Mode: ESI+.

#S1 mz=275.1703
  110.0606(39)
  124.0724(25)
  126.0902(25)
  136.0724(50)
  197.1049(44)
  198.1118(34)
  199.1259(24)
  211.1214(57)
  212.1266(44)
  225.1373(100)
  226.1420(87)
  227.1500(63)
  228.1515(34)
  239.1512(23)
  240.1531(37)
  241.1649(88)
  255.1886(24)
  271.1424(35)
Small ions: 110.0606 C6H8NO+. Retention time: 6.1 min.

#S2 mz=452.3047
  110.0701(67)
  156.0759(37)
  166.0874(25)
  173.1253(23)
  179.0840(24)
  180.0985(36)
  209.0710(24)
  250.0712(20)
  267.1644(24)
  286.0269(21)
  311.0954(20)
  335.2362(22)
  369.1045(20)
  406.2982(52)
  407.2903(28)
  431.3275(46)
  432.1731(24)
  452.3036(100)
Mass differences fit CH2O2 to 406.2982. Small ions: 156.0759 C6H10N3O2+, 110.0701 C5H8N3+. Retention time: 5.8 min.

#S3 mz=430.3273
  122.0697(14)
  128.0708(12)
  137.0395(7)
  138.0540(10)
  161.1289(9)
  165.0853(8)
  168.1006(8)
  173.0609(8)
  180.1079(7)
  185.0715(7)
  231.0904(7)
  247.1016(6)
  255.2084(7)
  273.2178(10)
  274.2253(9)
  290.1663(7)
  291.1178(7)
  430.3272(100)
Best ion formula, uncertain: C27H44NO3+. This scan alone may not settle the call. Retention time: 5.5 min.

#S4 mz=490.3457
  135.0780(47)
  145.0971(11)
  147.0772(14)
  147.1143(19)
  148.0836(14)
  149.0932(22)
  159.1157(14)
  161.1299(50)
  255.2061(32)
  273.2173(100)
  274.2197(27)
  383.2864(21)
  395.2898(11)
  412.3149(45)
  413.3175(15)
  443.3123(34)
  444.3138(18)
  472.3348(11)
Mass differences fit H2O to 472.3348. Small ions: 159.1157 C12H15+. Retention time: 5.9 min.

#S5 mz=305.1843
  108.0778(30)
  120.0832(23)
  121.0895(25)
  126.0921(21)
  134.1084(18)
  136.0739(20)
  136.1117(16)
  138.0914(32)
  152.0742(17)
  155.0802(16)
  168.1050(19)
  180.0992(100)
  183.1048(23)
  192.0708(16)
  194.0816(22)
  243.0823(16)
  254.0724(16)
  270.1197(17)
Small ions: 138.0914 C8H12NO+, 136.1117 C9H14N+. Retention time: 5.2 min.

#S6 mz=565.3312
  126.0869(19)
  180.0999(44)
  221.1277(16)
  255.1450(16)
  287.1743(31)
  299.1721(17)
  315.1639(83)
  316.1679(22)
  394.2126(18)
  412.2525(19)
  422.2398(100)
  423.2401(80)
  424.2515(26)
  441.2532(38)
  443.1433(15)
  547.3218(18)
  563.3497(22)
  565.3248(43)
Mass differences fit H2O to 547.3218. Retention time: 5.7 min.

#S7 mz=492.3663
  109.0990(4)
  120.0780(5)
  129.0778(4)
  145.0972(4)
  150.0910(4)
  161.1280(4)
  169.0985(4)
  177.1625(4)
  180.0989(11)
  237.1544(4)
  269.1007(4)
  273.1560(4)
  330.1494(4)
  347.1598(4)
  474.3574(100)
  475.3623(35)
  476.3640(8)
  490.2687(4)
Best ion formula, uncertain: C29H50NO5+. Retention time: 5.2 min.
Peak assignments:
  m/z 474.3574 C29H48NO4+ loss of H2O
  m/z 177.1625 C13H21+
  m/z 150.0910 C9H12NO+

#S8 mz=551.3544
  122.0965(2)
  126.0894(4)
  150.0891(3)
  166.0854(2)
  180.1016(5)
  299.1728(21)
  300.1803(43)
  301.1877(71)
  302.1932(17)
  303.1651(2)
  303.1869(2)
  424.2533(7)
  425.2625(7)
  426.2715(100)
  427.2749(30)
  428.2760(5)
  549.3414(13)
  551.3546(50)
Best ion formula, uncertain: C32H47N4O4+. Retention time: 6.2 min.
Peak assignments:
  m/z 551.3546 C32H47N4O4+ precursor
  m/z 426.2715 C25H36N3O3+ loss of C7H11NO
  m/z 301.1877 C13H25N4O4+
  m/z 300.1803 C18H24N2O2+•
  m/z 299.1728 C18H23N2O2+
  m/z 180.1016 C10H14NO2+

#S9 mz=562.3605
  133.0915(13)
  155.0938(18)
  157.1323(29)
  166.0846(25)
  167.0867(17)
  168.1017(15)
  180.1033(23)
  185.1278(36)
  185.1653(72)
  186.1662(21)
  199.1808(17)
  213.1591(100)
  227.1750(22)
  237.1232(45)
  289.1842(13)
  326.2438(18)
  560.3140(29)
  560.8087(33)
Ion C29H48N5O6+, likely [M+H]+ of C29H47N5O6; structure open. Likely class: Polypeptides. This scan alone may not settle the call. Retention time: 5.1 min.
Peak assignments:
  m/z 326.2438 C17H32N3O3+
  m/z 289.1842 C12H25N4O4+
  m/z 237.1232 C12H17N2O3+
  m/z 227.1750 C12H23N2O2+
  m/z 213.1591 C11H21N2O2+
  m/z 199.1808 C11H23N2O+
  m/z 185.1653 C10H21N2O+
  m/z 185.1278 C9H17N2O2+
  m/z 168.1017 C9H14NO2+
  m/z 157.1323 C8H17N2O+

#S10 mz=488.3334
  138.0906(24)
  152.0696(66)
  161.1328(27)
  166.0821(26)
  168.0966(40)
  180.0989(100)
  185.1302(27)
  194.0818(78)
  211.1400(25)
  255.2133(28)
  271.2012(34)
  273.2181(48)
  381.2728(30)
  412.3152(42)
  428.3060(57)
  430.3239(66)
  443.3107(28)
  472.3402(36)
Best ion formula, uncertain: C29H46NO5+. This scan alone may not settle the call. Some main peaks are unassigned, so the spectrum may be mixed. Retention time: 6.0 min.

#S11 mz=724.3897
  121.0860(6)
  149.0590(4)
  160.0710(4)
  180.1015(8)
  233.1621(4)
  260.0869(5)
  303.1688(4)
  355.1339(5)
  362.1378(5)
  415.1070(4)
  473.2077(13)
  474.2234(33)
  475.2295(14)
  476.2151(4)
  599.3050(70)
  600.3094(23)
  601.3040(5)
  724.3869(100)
Small ions: 121.0860 C5H13O3+. Retention time: 5.2 min.

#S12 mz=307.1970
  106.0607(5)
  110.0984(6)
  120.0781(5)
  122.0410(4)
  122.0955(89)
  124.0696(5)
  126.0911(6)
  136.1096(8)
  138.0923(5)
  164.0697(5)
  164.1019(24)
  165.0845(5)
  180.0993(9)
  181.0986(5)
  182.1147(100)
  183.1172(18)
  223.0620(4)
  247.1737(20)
Small ions: 126.0911 C7H12NO+, 122.0955 C8H12N+. Retention time: 5.8 min.

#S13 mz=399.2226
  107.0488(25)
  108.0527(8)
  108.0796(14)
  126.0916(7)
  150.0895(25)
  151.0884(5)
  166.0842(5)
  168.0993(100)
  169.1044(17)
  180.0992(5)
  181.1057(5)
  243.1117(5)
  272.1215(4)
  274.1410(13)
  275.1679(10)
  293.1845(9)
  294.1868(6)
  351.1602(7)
Small ions: 126.0916 C7H12NO+, 108.0796 C7H10N+. Retention time: 6.1 min.

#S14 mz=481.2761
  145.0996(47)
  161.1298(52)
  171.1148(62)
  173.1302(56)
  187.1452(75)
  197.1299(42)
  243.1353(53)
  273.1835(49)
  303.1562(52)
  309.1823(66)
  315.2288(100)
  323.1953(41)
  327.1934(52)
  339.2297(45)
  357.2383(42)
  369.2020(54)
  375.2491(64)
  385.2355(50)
Best ion formula, uncertain: C26H41O8+. This scan alone may not settle the call. Some main peaks are unassigned, so the spectrum may be mixed. Retention time: 5.4 min.

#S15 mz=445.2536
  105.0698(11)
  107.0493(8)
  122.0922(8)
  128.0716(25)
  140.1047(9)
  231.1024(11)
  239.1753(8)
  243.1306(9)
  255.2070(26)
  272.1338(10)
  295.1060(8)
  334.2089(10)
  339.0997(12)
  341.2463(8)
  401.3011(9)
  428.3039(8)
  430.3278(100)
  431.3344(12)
Small ions: 107.0493 C7H7O+, 105.0698 C8H9+. Retention time: 5.4 min.

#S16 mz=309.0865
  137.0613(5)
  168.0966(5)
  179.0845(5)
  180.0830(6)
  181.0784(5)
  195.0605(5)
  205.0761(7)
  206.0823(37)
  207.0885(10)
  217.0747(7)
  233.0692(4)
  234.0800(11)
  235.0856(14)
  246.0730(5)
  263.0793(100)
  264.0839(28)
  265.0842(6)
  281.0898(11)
[M+H]+ of C17H12N2O4, probably Flazin, O=C(O)c1cc2c([nH]c3ccccc32)c(-c2ccc(CO)o2)n1. Likely class: Harmala alkaloids. Retention time: 5.3 min.
Chance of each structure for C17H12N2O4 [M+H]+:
  Flazin, O=C(O)c1cc2c([nH]c3ccccc32)c(-c2ccc(CO)o2)n1 (0.78)
  none of these (0.22)
Peak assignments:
  m/z 281.0898 C16H13N2O3+ loss of CO
  m/z 263.0793 C16H11N2O2+ loss of CH2O2
  m/z 235.0856 C15H11N2O+ loss of C2H2O3
  m/z 233.0692 C15H9N2O+ loss of C2H4O3
  m/z 217.0747 C15H9N2+ loss of C2H4O4
  m/z 206.0823 C14H10N2+•
  m/z 205.0761 C14H9N2+ loss of C3H4O4
  m/z 179.0845 C14H11+ loss of C3H2N2O4

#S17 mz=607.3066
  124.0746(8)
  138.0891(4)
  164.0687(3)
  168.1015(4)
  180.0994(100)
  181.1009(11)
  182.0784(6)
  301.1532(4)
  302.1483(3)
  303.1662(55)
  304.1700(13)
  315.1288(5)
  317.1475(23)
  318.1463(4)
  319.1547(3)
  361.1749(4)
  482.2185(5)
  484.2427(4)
Ion C33H43N4O7+, likely [M+H]+ of C33H42N4O7; structure open. Likely class: Tetrapyrroles and derivatives. Retention time: 5.8 min.
Peak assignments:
  m/z 317.1475 C17H21N2O4+
  m/z 315.1288 C12H19N4O6+
  m/z 303.1662 C12H23N4O5+
  m/z 301.1532 C17H21N2O3+
  m/z 124.0746 C7H10NO+

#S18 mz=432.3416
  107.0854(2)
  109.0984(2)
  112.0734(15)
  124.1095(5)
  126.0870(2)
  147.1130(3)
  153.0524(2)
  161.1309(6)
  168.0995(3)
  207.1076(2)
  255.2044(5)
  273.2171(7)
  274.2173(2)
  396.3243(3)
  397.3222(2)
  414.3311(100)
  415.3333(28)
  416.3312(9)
Mass differences fit H2O to 414.3311. Formula candidates: C22H46N3O5+ (score 0.53, explains 44%). The first would be C22H45N3O5 as [M+H]+. Assuming C22H46N3O5+: fragment formulas: 414.3311 C22H44N3O4+, 273.2171 C14H29N2O3+, 255.2044 C14H27N2O2+, 161.1309 C12H17+. Retention time: 5.9 min.

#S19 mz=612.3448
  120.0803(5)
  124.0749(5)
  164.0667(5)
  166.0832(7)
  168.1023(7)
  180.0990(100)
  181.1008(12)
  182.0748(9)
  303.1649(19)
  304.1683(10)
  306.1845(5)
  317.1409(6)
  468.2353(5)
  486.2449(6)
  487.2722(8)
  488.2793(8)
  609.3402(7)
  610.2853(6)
Small ions: 168.1023 C9H14NO2+, 120.0803 C8H10N+. Retention time: 6.0 min.

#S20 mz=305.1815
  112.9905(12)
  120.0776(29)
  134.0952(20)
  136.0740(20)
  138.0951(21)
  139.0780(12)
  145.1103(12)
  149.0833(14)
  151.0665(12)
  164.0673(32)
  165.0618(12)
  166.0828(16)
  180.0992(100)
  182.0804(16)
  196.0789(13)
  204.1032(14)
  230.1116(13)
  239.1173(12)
Small ions: 134.0952 C9H12N+. Retention time: 6.1 min.

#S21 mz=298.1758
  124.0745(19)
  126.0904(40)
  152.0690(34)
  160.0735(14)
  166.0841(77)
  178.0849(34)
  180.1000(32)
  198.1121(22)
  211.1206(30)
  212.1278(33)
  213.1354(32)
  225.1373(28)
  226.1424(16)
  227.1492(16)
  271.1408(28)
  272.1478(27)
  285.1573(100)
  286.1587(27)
Unassigned. Retention time: 5.4 min.

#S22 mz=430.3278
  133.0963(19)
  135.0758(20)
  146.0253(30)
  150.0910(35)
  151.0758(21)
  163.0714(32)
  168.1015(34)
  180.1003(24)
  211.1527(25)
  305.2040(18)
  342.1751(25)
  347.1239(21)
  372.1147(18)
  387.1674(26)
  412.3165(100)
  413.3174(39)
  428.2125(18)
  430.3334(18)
Best ion formula, uncertain: C27H44NO3+. This scan alone may not settle the call. Some main peaks are unassigned, so the spectrum may be mixed. Retention time: 6.2 min.

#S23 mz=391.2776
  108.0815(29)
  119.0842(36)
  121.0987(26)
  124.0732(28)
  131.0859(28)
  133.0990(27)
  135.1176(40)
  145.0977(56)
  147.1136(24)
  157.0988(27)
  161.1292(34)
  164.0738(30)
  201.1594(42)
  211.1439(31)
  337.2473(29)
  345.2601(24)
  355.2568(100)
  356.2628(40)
Mass differences fit 2 H2O to 355.2568, 3 H2O to 337.2473. Small ions: 131.0859 C10H11+. Retention time: 5.8 min.

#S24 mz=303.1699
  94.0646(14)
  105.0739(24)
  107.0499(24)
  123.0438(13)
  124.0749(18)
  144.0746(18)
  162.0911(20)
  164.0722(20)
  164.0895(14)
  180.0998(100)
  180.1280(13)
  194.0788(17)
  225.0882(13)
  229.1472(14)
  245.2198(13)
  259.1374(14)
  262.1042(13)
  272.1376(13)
Best ion formula, uncertain: C17H23N2O3+. This scan alone may not settle the call. Some main peaks are unassigned, so the spectrum may be mixed. Retention time: 5.1 min.

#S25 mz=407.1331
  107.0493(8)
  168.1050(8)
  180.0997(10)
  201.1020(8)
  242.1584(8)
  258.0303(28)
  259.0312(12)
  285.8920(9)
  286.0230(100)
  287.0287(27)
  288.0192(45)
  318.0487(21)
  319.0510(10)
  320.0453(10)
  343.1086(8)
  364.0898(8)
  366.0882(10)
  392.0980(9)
Best ion formula, uncertain: C20H24ClN2O5+. This scan alone may not settle the call. Some main peaks are unassigned, so the spectrum may be mixed. Retention time: 5.5 min.

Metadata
Sample origin: Homo sapiens
Instrument: maXis
Study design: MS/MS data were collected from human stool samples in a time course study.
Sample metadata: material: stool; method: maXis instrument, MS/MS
Dataset: Human Stool Study from Human Stool
MassIVE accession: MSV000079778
